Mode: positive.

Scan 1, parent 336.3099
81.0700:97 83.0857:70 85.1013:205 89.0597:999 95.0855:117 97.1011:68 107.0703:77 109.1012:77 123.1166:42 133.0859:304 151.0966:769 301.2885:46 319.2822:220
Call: [M+NH4]+ of C18H38O4; probably Triethylene Glycol Monododecyl Ether, CCCCCCCCCCCCOCCOCCOCCO or a near isomer. Class: Organooxygen compounds. RT = 5.8 min.
Peaks: 81.0700 = C6H9+; 83.0857 = C6H11+; 85.1013 = C6H13+; 95.0855 = C7H11+; 97.1011 = C7H13+; 107.0703 = C4H11O3+; 109.1012 = C8H13+; 123.1166 = C9H15+; 151.0966 = C6H15O4+
Chance of each structure for C18H38O4 [M+NH4]+: Triethylene Glycol Monododecyl Ether, CCCCCCCCCCCCOCCOCCOCCO (71%); 2-[2-[2-(10-methylundecoxy)ethoxy]ethoxy]ethanol, CC(C)CCCCCCCCCOCCOCCOCCO (6%); 2-[2-[2-(3-methylundecoxy)ethoxy]ethoxy]ethanol, CCCCCCCCC(C)CCOCCOCCOCCO (5%); 2-[2-[2-(9-methylundecoxy)ethoxy]ethoxy]ethanol, CCC(C)CCCCCCCCOCCOCCOCCO (4%); 2-[2-[2-(5-methylundecoxy)ethoxy]ethoxy]ethanol, CCCCCCC(C)CCCCOCCOCCOCCO (3%); not listed (11%)

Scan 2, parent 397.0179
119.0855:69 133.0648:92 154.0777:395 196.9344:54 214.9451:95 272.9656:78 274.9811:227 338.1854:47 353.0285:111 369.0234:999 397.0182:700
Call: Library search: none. Candidate ion formulas, none certain: C19H14BrN2O3+ 0.26. Mass differences fit CO to 369.0234, CO2 to 353.0285. Low-mass fragments fit 119.0855 C9H11+. RT = 5.6 min

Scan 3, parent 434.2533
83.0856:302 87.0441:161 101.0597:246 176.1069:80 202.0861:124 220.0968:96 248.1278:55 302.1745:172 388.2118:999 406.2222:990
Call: C24H36NO6+; most likely C24H35NO6 as [M+H]+. No structure assigned. Class: Quinolines and derivatives. RT = 5.7 min.
Peaks: 83.0856 = C6H11+; 87.0441 = C4H7O2+; 101.0597 = C5H9O2+; 176.1069 = C11H14NO+; 202.0861 = C12H12NO2+; 220.0968 = C12H14NO3+; 248.1278 = C14H18NO3+; 302.1745 = C18H24NO3+; 388.2118 = C22H30NO5+ (C2H6O lost); 406.2222 = C22H32NO6+ (C2H4 lost)
Chance of each structure for C24H35NO6 [M+H]+: CCOC(=O)c1cnc2cc(OCC)c(OCCCCCCCCCCO)cc2c1O (in silico) (13%); CCCCCCCCCCOc1cc2c(O)c(C(=O)OCC)cnc2c(O)c1OCC (in silico) (6%); not listed (81%)

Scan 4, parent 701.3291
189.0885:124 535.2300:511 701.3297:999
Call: C39H50NaO10+; most likely C39H50O10 as [M+Na]+. No structure assigned. This ion alone may not settle the call. RT = 5.7 min.
Peaks: 189.0885 = C10H14NaO2+; 535.2300 = C29H36NaO8+; 701.3297 = C39H50NaO10+ (precursor)

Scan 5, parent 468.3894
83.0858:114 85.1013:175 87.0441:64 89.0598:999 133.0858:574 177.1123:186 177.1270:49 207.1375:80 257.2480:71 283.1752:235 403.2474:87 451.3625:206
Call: C24H54NO7+; most likely C24H50O7 as [M+NH4]+. No structure assigned. Class: Organooxygen compounds. RT = 5.8 min.
Peaks: 83.0858 = C6H11+; 85.1013 = C6H13+; 87.0441 = C4H7O2+; 177.1270 = C12H17O+; 207.1375 = C13H19O2+; 257.2480 = C16H33O2+; 283.1752 = C12H27O7+; 451.3625 = C24H51O7+ (NH3 lost)
Chance of each structure for C24H50O7 [M+NH4]+: Hexaethylene glycol monododecyl ether, CCCCCCCCCCCCOCCOCCOCCOCCOCCOCCO (38%); CCCCCCCCCCC(C)OCCOCCOCCOCCOCCOCCO (in silico) (5%); not listed (57%)

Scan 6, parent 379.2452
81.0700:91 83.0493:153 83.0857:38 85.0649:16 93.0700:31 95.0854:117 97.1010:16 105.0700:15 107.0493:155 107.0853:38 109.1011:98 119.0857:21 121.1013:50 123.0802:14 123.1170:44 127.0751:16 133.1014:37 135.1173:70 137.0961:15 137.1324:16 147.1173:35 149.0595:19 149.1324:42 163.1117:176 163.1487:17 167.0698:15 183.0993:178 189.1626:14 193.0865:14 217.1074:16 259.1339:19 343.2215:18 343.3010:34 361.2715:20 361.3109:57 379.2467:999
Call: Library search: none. Candidate ion formulas, none certain: C20H36NaO5+ 0.08. Low-mass fragments fit 163.1487 C12H19+, 163.1117 C11H15O+, 149.1324 C11H17+, 147.1173 C11H15+, 137.1324 C10H17+, 137.0961 C9H13O+, 135.1173 C10H15+, 133.1014 C10H13+, 127.0751 C7H11O2+, 123.1170 C9H15+, 123.0802 C8H11O+, 121.1013 C9H13+, 119.0857 C9H11+, 109.1011 C8H13+, 107.0853 C8H11+, 107.0493 C7H7O+, 105.0700 C8H9+, 97.1010 C7H13+, 95.0854 C7H11+, 93.0700 C7H9+, 85.0649 C5H9O+, 83.0857 C6H11+, 83.0493 C5H7O+, 81.0700 C6H9+. RT = 5.7 min

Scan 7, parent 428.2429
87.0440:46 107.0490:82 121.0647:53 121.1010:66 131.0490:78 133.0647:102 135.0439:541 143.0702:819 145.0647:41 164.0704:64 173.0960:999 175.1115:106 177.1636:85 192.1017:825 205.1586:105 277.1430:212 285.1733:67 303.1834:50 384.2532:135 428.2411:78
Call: Ion formula probably C25H34NO5+. RT = 5.7 min.
Peaks: 87.0440 = C4H7O2+; 107.0490 = C7H7O+; 121.0647 = C8H9O+; 121.1010 = C9H13+; 131.0490 = C9H7O+; 133.0647 = C9H9O+; 135.0439 = C8H7O2+; 143.0702 = C7H11O3+; 145.0647 = C10H9O+; 164.0704 = C9H10NO2+; 173.0960 = C12H13O+; 175.1115 = C12H15O+; 177.1636 = C13H21+; 192.1017 = C11H14NO2+; 205.1586 = C14H21O+; 277.1430 = C16H21O4+; 384.2532 = C24H34NO3+ (CO2 lost); 428.2411 = C25H34NO5+ (precursor)

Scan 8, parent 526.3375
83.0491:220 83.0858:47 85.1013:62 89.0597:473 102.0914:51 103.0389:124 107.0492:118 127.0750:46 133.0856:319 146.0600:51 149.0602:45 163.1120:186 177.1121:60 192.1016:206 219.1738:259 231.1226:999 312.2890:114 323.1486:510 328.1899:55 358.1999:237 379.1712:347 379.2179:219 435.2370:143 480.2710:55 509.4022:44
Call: Ion formula probably C28H48NO8+. RT = 5.7 min.
Peaks: 83.0491 = C5H7O+; 83.0858 = C6H11+; 85.1013 = C6H13+; 103.0389 = C4H7O3+; 107.0492 = C7H7O+; 127.0750 = C7H11O2+; 149.0602 = C9H9O2+; 163.1120 = C11H15O+; 192.1016 = C11H14NO2+; 219.1738 = C15H23O+; 231.1226 = C11H19O5+; 312.2890 = C19H38NO2+; 323.1486 = C17H23O6+; 358.1999 = C18H30O7+•

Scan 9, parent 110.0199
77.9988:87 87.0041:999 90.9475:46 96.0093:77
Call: Probably not a sample metabolite as such: magnesium adduct ion, MgC2H4N3O+. This scan alone may not settle the call. RT = 5.8 min

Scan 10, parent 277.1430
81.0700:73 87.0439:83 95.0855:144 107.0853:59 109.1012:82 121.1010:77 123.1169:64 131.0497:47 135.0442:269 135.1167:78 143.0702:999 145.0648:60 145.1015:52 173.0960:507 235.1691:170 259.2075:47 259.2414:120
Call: Ion formula probably C16H21O4+. RT = 5.7 min.
Peaks: 81.0700 = C6H9+; 87.0439 = C4H7O2+; 95.0855 = C7H11+; 107.0853 = C8H11+; 109.1012 = C8H13+; 121.1010 = C9H13+; 123.1169 = C9H15+; 131.0497 = C9H7O+; 135.0442 = C8H7O2+; 135.1167 = C10H15+; 143.0702 = C7H11O3+; 145.0648 = C10H9O+; 145.1015 = C11H13+; 173.0960 = C12H13O+
Chance of each structure for C16H20O4 [M+H]+: C=C(C)C(=O)OCC(O)COc1ccc2c(c1)C2CC (8%); C=CCc1ccccc1OCC(O)COC(=O)C(=C)C (in silico) (4%); not listed (88%)

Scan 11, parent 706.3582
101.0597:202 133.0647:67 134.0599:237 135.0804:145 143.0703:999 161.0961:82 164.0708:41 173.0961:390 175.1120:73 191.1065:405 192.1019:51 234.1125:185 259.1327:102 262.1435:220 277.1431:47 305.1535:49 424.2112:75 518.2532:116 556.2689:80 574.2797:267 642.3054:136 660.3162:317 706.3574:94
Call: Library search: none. Candidate ion formulas, none certain: C40H52NO10+ 0.42. Mass differences fit C2H6O to 660.3162. Low-mass fragments fit 143.0703 C7H11O3+, 135.0804 C9H11O+, 101.0597 C5H9O2+. RT = 5.8 min

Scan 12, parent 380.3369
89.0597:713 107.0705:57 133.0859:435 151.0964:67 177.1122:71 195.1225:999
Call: [M+NH4]+ of C20H42O5; a weak lead is 3,6,9,12-Tetraoxatetracosan-1-ol, CCCCCCCCCCCCOCCOCCOCCOCCO or something close to it. Class: Organooxygen compounds. RT = 5.7 min.
Peaks: 107.0705 = C4H11O3+; 151.0964 = C6H15O4+; 195.1225 = C8H19O5+
Chance of each structure for C20H42O5 [M+NH4]+: 3,6,9,12-Tetraoxatetracosan-1-ol, CCCCCCCCCCCCOCCOCCOCCOCCO (69%); 2-[2-[2-(2-dodecan-2-yloxyethoxy)ethoxy]ethoxy]ethanol, CCCCCCCCCCC(C)OCCOCCOCCOCCO (9%); 2-[2-[2-(2-dodecan-3-yloxyethoxy)ethoxy]ethoxy]ethanol, CCCCCCCCCC(CC)OCCOCCOCCOCCO (6%); not listed (16%)

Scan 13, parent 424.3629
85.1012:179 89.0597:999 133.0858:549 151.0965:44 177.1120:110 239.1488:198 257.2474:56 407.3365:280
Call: [M+NH4]+ of C22H46O6; probably Laureth-5, CCCCCCCCCCCCOCCOCCOCCOCCOCCO or a near isomer. Class: Organooxygen compounds. RT = 5.8 min.
Peaks: 85.1012 = C6H13+; 151.0965 = C6H15O4+; 239.1488 = C10H23O6+; 407.3365 = C22H47O6+ (NH3 lost)
Chance of each structure for C22H46O6 [M+NH4]+: Laureth-5, CCCCCCCCCCCCOCCOCCOCCOCCOCCO (82%); not listed (18%)

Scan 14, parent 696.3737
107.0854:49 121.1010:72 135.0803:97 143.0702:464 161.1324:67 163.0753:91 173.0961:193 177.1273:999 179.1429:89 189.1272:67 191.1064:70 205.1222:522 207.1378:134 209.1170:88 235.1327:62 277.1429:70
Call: C39H54NO10+; most likely C39H50O10 as [M+NH4]+. No structure assigned. RT = 5.6 min.
Peaks: 107.0854 = C8H11+; 121.1010 = C9H13+; 135.0803 = C9H11O+; 143.0702 = C7H11O3+; 161.1324 = C12H17+; 163.0753 = C10H11O2+; 173.0961 = C12H13O+; 177.1273 = C12H17O+; 179.1429 = C12H19O+; 189.1272 = C13H17O+; 191.1064 = C12H15O2+; 205.1222 = C13H17O2+; 207.1378 = C13H19O2+; 209.1170 = C12H17O3+; 235.1327 = C14H19O3+; 277.1429 = C16H21O4+

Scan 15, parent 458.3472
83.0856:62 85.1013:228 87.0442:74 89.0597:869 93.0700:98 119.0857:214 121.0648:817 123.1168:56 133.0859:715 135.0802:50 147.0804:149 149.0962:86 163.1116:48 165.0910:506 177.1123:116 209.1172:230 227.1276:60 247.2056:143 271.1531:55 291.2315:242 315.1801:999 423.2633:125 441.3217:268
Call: [M+NH4]+ of C25H44O6; a weak lead is CCCCCCCCCc1ccc(OCCOCCOCCOCCOCCO)cc1 or something close to it. Class: Benzene and substituted derivatives. RT = 5.6 min.
Peaks: 83.0856 = C6H11+; 85.1013 = C6H13+; 87.0442 = C4H7O2+; 93.0700 = C7H9+; 119.0857 = C9H11+; 121.0648 = C8H9O+; 123.1168 = C9H15+; 135.0802 = C9H11O+; 147.0804 = C10H11O+; 149.0962 = C10H13O+; 163.1116 = C11H15O+; 165.0910 = C10H13O2+; 209.1172 = C12H17O3+; 227.1276 = C12H19O4+; 247.2056 = C17H27O+; 271.1531 = C14H23O5+; 315.1801 = C16H27O6+; 441.3217 = C25H45O6+ (NH3 lost)
Chance of each structure for C25H44O6 [M+NH4]+: CCCCCCC(C)(C)c1ccc(OCCOCCOCCOCCOCCO)cc1 (28%); CCCCCCCCCc1ccc(OCCOCCOCCOCCOCCO)cc1 (14%); not listed (58%)

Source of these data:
Source: Homo sapiens
Instrument: Q Exactive
Sample metadata: extract: methanol-water (1:1); method: C18 reverse phase, ESI positive, Q Exactive; material: tooth powder; clinical group: no disease reported
Title: phase2 1000 teeth
Accession: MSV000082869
